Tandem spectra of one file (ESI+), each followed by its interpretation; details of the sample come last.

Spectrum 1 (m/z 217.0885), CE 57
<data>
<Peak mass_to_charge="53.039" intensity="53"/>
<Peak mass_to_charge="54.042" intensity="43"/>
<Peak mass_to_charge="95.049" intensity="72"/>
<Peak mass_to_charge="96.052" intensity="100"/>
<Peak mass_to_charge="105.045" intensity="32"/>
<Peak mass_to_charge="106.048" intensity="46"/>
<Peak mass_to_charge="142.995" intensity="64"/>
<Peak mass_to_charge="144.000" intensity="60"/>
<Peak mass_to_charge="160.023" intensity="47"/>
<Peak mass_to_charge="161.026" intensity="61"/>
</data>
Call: Probably not a sample metabolite as such: magnesium adduct ion, MgC4H16N3O4Na+. Retention time: 9.7 min.

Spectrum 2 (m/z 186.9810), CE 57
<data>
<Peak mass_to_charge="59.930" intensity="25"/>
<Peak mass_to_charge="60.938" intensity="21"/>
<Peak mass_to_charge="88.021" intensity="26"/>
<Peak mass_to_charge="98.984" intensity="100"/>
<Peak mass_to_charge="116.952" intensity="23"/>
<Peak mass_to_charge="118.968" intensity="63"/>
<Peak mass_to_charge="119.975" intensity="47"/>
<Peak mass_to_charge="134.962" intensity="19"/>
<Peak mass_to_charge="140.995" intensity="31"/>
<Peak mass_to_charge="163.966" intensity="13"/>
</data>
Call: Likely inorganic or metal-containing ion. Retention time: 9.8 min.

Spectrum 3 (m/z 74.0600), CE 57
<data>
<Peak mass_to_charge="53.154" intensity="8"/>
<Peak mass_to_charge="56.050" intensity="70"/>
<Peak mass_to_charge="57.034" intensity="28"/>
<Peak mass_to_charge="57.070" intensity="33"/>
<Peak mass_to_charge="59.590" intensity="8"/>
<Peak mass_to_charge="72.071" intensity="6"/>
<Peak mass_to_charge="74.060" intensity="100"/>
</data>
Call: Tentatively Aminoacetone, CC(=O)CN (C3H7NO, [M+H]+). The spectrum may be mixed. Retention time: 9.8 min.
Possible structures for C3H7NO [M+H]+ (probability): Aminoacetone, CC(=O)CN: 0.51; something else: 0.49
Fragment ions: 56.050 = C3H6N+ loss of H2O; 57.034 = C3H5O+ loss of NH3; 74.060 = C3H8NO+ precursor

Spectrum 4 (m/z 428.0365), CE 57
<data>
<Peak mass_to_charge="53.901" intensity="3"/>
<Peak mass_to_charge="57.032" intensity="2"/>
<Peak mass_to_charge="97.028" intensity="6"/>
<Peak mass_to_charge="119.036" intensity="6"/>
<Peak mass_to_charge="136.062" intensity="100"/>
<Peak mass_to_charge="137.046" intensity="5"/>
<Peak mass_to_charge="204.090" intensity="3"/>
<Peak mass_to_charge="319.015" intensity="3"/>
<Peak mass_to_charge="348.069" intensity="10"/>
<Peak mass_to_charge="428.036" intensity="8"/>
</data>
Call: Tentatively Adenosine 5'-diphosphate, Nc1ncnc2c1ncn2C1OC(COP(=O)(O)OP(=O)(O)O)C(O)C1O (C10H15N5O10P2, [M+H]+). Retention time: 9.8 min.
Possible structures for C10H15N5O10P2 [M+H]+ (probability): Adenosine 5'-diphosphate, Nc1ncnc2c1ncn2C1OC(COP(=O)(O)OP(=O)(O)O)C(O)C1O: 0.69; Adenosine 3',5'-diphosphate, Nc1ncnc2c1ncn2C1OC(COP(=O)(O)O)C(OP(=O)(O)O)C1O: 0.05; something else: 0.26
Fragment ions: 97.028 = C5H5O2+; 119.036 = C5H3N4+; 136.062 = C5H6N5+; 137.046 = C5H5N4O+; 348.069 = C10H15N5O7P+ loss of HPO3; 428.036 = C10H16N5O10P2+ precursor

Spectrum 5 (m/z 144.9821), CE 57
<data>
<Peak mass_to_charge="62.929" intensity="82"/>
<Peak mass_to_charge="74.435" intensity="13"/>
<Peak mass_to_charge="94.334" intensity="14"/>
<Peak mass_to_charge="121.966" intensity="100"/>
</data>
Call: Likely inorganic or metal-containing ion. Retention time: 9.8 min.

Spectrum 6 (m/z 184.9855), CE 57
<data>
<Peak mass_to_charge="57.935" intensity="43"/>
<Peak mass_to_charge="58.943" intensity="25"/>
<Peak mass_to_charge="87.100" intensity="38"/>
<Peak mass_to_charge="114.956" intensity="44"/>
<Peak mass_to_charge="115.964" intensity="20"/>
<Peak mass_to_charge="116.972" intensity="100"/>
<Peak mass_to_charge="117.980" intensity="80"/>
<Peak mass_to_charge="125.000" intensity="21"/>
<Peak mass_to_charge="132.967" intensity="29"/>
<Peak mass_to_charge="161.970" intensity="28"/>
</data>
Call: Likely inorganic or metal-containing ion. Retention time: 9.8 min.

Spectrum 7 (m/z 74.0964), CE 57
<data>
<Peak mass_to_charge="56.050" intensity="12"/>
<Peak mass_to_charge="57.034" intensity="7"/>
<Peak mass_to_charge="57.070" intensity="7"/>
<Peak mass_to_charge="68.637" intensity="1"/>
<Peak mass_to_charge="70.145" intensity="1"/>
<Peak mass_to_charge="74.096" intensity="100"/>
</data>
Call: Tentative composition C4H12N+. Retention time: 9.8 min.

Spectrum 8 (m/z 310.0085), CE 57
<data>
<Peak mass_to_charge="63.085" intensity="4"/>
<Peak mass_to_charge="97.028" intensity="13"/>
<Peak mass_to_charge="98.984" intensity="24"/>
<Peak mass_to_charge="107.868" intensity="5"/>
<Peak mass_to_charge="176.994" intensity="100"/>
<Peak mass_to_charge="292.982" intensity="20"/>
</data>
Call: Losses from the precursor: NH3 to 292.982. Fragments with one fitting formula: 97.028 C5H5O2+. Candidate ion formulas, none certain: C10H10NNaO7P+ (84% of fragment height). Retention time: 9.8 min.

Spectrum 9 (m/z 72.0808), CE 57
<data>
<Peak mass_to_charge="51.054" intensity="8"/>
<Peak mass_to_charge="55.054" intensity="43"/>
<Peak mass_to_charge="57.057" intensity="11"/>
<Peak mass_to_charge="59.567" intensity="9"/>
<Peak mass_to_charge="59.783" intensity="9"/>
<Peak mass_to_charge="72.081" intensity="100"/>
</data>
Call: Composition C4H10N+; not identified further. Possibly formed in the source. Retention time: 9.9 min.
Fragment ions: 55.054 = C4H7+ loss of NH3; 72.081 = C4H10N+ precursor

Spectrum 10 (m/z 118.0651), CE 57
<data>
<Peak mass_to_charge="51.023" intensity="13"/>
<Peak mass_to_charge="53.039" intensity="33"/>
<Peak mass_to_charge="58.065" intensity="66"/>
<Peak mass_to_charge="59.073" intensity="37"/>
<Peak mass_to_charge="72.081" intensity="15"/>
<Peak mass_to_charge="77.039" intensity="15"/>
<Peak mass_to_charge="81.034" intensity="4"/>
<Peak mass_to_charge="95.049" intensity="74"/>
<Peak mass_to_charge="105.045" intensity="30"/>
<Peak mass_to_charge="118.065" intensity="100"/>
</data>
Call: Composition C8H8N+; not identified further. Retention time: 9.9 min.

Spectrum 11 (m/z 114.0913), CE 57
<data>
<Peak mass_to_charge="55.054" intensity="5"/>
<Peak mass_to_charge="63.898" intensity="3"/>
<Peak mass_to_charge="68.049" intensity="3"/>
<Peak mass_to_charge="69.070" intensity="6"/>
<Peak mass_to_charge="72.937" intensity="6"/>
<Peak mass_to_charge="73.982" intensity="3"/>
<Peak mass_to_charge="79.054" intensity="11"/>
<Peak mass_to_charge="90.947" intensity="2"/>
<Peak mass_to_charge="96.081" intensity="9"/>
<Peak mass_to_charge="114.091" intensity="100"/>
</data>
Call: Tentatively Caprolactam, OC1=NCCCCC1 (C6H11NO, [M+H]+). Retention time: 9.9 min.
Possible structures (probability): Caprolactam, OC1=NCCCCC1 as [M+H]+: 0.64; Aminocaproic acid, NCCCCCC(=O)O as [M+H-H2O]+: 0.04; something else: 0.32
Fragment ions: 55.054 = C4H7+ loss of C2H5NO; 68.049 = C4H6N+ loss of C2H6O; 69.070 = C5H9+ loss of CH3NO; 79.054 = C6H7+ loss of H2O + NH3; 96.081 = C6H10N+ loss of H2O; 114.091 = C6H12NO+ precursor

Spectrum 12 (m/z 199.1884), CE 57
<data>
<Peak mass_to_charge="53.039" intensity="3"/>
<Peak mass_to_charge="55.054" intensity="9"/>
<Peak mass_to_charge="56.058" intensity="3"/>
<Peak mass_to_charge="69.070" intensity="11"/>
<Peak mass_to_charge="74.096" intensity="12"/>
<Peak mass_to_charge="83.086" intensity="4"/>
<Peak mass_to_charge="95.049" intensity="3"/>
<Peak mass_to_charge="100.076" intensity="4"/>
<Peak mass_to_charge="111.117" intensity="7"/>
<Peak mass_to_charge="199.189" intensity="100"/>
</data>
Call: Tentatively Azacyclotridecan-2-one, O=C1CCCCCCCCCCCN1 (C12H23NO, [M+H]+). The selected precursor is its M+1 isotope peak. Retention time: 9.9 min.

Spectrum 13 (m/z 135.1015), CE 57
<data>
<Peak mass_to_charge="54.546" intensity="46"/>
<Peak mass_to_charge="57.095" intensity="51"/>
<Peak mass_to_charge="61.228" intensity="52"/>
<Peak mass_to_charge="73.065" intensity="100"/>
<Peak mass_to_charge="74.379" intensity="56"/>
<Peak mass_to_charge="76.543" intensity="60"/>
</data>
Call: Composition C6H15O3+; not identified further. This scan alone may not settle the call. Much of the strong signal is not assigned to this ion. Retention time: 9.9 min.

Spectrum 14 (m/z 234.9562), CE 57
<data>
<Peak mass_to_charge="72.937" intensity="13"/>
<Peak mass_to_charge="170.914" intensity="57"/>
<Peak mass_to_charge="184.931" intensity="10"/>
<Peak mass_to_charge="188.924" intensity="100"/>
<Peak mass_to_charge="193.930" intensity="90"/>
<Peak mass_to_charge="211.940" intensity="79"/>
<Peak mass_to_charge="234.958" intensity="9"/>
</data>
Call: Likely inorganic or metal-containing ion. Retention time: 9.9 min.

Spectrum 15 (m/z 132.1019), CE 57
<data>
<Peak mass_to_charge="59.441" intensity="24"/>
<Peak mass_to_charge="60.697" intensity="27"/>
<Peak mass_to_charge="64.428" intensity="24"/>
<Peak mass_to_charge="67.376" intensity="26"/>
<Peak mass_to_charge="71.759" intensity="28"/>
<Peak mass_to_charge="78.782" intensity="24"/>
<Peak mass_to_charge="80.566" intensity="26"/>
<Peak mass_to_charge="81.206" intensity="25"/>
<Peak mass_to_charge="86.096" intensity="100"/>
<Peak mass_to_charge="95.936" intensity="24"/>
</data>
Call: C6H14NO2+; most likely C6H13NO2 as [M+H]+. No structure assigned. Much of the strong signal is not assigned to this ion. Retention time: 10.0 min.

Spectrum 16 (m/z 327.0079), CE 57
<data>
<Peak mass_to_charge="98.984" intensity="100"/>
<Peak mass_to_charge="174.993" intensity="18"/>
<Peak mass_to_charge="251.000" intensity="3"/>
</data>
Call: Tentative composition C9H19Cl3O4P+. Retention time: 10.0 min.
Possible structures for C9H18Cl3O4P [M+H]+ (probability): Tris(2-chloropropyl) phosphate, CC(Cl)COP(=O)(OCC(C)Cl)OCC(C)Cl: 0.39; Tris(1-chloro-2-propyl)phosphate, CC(CCl)OP(=O)(OC(C)CCl)OC(C)CCl: 0.17; bis(1-chloropropan-2-yl) 2-chloropropyl phosphate, CC(Cl)COP(=O)(OC(C)CCl)OC(C)CCl: 0.06; 1-chloropropan-2-yl bis(2-chloropropyl) phosphate, CC(Cl)COP(=O)(OCC(C)Cl)OC(C)CCl: 0.04; Tris(3-chloropropyl) phosphate, O=P(OCCCCl)(OCCCCl)OCCCCl: 0.04; something else: 0.30

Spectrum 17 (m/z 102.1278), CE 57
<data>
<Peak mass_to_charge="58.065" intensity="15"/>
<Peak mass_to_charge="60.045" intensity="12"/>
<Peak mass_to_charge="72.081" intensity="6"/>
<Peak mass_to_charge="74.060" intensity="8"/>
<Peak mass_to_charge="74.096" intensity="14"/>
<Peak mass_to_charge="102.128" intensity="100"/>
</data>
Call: Tentatively Triethylamine, CCN(CC)CC (C6H15N, [M+H]+). Retention time: 10.0 min.
Possible structures for C6H15N [M+H]+ (probability): Triethylamine, CCN(CC)CC: 0.60; something else: 0.40
Fragment ions: 58.065 = C3H8N+ loss of C3H8; 72.081 = C4H10N+ loss of C2H6; 74.096 = C4H12N+ loss of C2H4; 102.128 = C6H16N+ precursor

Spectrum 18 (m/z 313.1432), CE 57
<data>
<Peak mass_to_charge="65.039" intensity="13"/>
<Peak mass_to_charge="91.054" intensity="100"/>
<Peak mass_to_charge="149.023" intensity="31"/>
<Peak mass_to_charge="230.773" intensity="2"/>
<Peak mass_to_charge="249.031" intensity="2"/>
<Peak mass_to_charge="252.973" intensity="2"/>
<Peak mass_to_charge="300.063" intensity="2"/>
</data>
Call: [M+H]+ of C19H20O4; probably Benzyl butyl phthalate, CCCCOC(=O)c1ccccc1C(=O)OCc1ccccc1 or a near isomer. Likely class: Benzene and substituted derivatives. Retention time: 10.0 min.
Possible structures for C19H20O4 [M+H]+ (probability): Benzyl butyl phthalate, CCCCOC(=O)c1ccccc1C(=O)OCc1ccccc1: 0.84; something else: 0.16
Fragment ions: 65.039 = C5H5+; 91.054 = C7H7+; 149.023 = C8H5O3+

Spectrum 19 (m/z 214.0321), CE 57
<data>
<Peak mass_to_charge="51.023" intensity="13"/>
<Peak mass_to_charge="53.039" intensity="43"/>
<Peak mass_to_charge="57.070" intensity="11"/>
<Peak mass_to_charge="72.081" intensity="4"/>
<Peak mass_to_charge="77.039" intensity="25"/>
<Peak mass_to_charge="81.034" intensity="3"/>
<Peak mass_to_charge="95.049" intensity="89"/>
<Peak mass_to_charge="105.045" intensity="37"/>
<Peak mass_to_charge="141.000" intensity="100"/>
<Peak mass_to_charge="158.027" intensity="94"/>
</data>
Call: Not annotated. The spectrum may be mixed. Retention time: 10.1 min.

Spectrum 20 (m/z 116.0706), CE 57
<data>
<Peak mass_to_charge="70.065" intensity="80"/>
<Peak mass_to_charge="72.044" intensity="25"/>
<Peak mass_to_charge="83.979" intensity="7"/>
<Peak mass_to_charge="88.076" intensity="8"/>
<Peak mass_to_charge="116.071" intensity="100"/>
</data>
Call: Composition C5H10NO2+; not identified further. Retention time: 10.1 min.
Possible structures for C5H11NO3 [M+H-H2O]+ (probability): N,N-Bis(2-hydroxyethyl)formamide, O=CN(CCO)CCO: 0.25; something else: 0.75
Fragment ions: 70.065 = C4H8N+ loss of CH2O2; 72.044 = C3H6NO+ loss of C2H4O; 88.076 = C4H10NO+ loss of CO; 116.071 = C5H10NO2+ precursor

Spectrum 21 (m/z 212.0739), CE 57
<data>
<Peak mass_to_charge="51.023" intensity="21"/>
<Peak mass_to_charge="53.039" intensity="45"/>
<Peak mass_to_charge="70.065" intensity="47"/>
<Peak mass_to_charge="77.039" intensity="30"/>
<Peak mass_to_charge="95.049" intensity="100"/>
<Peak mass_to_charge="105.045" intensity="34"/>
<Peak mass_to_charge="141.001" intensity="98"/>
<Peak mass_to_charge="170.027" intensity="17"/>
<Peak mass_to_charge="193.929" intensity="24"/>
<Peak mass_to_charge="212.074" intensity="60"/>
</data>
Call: [M+H]+ of C10H13NO2S, probably 1-(benzenesulfonyl)pyrrolidine, O=S(=O)(c1ccccc1)N1CCCC1. Retention time: 10.1 min.
Possible structures for C10H13NO2S [M+H]+ (probability): 1-(benzenesulfonyl)pyrrolidine, O=S(=O)(c1ccccc1)N1CCCC1: 0.76; something else: 0.24
Fragment ions: 51.023 = C4H3+; 53.039 = C4H5+; 70.065 = C4H8N+ pyrrolinium (proline/pyrrolidine immonium); 77.039 = C6H5+ phenyl; 95.049 = C6H7O+; 141.001 = C6H5O2S+ loss of C4H9N; 170.027 = C7H8NO2S+ loss of C3H6; 212.074 = C10H14NO2S+ precursor

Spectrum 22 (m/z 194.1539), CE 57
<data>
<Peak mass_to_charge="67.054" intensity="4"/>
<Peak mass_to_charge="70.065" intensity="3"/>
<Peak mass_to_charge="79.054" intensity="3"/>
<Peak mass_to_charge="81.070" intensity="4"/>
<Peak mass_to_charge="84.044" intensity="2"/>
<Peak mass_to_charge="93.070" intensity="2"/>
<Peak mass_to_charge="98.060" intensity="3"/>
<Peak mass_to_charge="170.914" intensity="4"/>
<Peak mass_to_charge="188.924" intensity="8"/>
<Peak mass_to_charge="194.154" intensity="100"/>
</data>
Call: Composition C12H20NO+; not identified further. Retention time: 10.2 min.
Fragment ions: 67.054 = C5H7+; 70.065 = C4H8N+; 79.054 = C6H7+; 81.070 = C6H9+; 84.044 = C4H6NO+; 93.070 = C7H9+; 98.060 = C5H8NO+ loss of C7H12; 194.154 = C12H20NO+ precursor

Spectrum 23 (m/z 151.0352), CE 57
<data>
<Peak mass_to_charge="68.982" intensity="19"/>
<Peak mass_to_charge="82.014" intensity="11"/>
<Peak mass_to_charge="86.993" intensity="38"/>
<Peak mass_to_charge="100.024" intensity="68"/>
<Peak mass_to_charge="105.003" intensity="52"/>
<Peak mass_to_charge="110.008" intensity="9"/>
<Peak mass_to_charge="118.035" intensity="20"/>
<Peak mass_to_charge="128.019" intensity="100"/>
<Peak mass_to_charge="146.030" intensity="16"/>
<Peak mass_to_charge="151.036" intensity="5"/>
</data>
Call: Probably not a sample metabolite as such: magnesium adduct ion, MgC5H7N2O2+. Retention time: 10.2 min.

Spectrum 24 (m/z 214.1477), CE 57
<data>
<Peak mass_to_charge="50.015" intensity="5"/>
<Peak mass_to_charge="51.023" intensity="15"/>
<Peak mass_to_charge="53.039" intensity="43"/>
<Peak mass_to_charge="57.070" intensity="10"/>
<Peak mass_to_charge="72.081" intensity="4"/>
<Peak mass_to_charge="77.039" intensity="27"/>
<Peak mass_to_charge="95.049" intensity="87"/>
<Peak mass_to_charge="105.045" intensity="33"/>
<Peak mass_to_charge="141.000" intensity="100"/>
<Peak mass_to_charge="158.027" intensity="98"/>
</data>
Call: No confident match or formula. The spectrum may be mixed. Retention time: 10.2 min.

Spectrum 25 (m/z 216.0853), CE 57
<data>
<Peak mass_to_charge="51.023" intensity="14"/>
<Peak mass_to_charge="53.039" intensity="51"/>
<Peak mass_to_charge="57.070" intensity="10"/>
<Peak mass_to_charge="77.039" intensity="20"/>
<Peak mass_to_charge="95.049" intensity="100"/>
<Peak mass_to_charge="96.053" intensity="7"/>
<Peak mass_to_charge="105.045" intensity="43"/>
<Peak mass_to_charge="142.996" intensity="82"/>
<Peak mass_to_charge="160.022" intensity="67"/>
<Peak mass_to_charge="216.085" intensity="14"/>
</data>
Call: Losses from the precursor: C4H8 to 160.022. Fragments with one fitting formula: 105.045 C6H5N2+, 95.049 C6H7O+, 77.039 C6H5+, 57.070 C4H9+, 53.039 C4H5+, 51.023 C4H3+. Retention time: 10.2 min.

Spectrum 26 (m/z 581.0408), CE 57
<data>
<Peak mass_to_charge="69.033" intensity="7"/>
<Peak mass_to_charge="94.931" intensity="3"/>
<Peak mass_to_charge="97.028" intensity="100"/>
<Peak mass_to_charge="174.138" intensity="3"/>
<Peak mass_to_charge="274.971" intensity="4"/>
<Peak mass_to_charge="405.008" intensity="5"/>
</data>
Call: [M+H]+ of C15H22N2O18P2; probably Uridine 5'-diphosphoglucuronic acid, O=C(O)C1OC(OP(=O)(O)OP(=O)(O)OCC2OC(n3ccc(=O)[nH]c3=O)C(O)C2O)C(O)C(O)C1O or a near isomer. Retention time: 10.3 min.
Possible structures for C15H22N2O18P2 [M+H]+ (probability): Uridine 5'-diphosphoglucuronic acid, O=C(O)C1OC(OP(=O)(O)OP(=O)(O)OCC2OC(n3ccc(=O)[nH]c3=O)C(O)C2O)C(O)C(O)C1O: 0.76; O=C(O)C1OC(OC2C(COP(=O)(O)OP(=O)(O)O)OC(n3ccc(=O)[nH]c3=O)C2O)C(O)C(O)C1O: 0.03; something else: 0.21
Fragment ions: 69.033 = C4H5O+; 97.028 = C5H5O2+

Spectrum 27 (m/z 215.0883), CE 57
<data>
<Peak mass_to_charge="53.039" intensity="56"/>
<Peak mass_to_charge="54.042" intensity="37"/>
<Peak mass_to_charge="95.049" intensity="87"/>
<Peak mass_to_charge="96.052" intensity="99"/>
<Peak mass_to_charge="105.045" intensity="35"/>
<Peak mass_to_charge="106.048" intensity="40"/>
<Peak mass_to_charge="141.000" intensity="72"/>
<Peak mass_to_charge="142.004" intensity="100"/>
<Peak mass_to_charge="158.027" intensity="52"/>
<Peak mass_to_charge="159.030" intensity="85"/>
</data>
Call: Fragments with one fitting formula: 53.039 C4H5+. The spectrum may be mixed. Retention time: 10.3 min.

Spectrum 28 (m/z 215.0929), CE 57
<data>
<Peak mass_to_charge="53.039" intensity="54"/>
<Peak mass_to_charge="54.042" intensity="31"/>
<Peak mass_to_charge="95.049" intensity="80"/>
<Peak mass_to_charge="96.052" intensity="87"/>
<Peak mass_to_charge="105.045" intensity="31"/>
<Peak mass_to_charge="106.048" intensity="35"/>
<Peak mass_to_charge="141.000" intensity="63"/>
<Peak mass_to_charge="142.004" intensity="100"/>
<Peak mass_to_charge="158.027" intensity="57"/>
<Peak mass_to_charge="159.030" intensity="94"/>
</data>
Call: Losses from the precursor: C4H8 to 159.030. Fragments with one fitting formula: 105.045 C6H5N2+, 95.049 C6H7O+, 53.039 C4H5+. Retention time: 10.3 min.

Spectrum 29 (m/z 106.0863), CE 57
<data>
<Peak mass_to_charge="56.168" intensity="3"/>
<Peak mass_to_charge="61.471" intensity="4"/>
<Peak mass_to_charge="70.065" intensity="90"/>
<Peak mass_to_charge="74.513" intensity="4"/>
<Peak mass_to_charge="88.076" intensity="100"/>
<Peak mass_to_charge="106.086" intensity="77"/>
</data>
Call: [M+H]+ of C4H11NO2, probably Diethanolamine, OCCNCCO. Retention time: 10.3 min.
Possible structures for C4H11NO2 [M+H]+ (probability): Diethanolamine, OCCNCCO: 0.87; something else: 0.13
Fragment ions: 70.065 = C4H8N+ loss of 2 H2O; 88.076 = C4H10NO+ loss of H2O; 106.086 = C4H12NO2+ precursor

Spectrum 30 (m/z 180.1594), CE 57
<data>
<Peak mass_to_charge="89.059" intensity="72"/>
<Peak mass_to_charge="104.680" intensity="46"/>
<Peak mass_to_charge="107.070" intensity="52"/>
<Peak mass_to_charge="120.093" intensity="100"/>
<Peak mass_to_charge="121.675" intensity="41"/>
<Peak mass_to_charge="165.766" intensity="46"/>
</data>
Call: Tentative composition C8H22NO3+. Much of the strong signal is not assigned to this ion. Retention time: 10.4 min.

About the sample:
Mass spectrometer: Thermo Q Exactive HF hybrid Orbitrap
Run type: blank
Project: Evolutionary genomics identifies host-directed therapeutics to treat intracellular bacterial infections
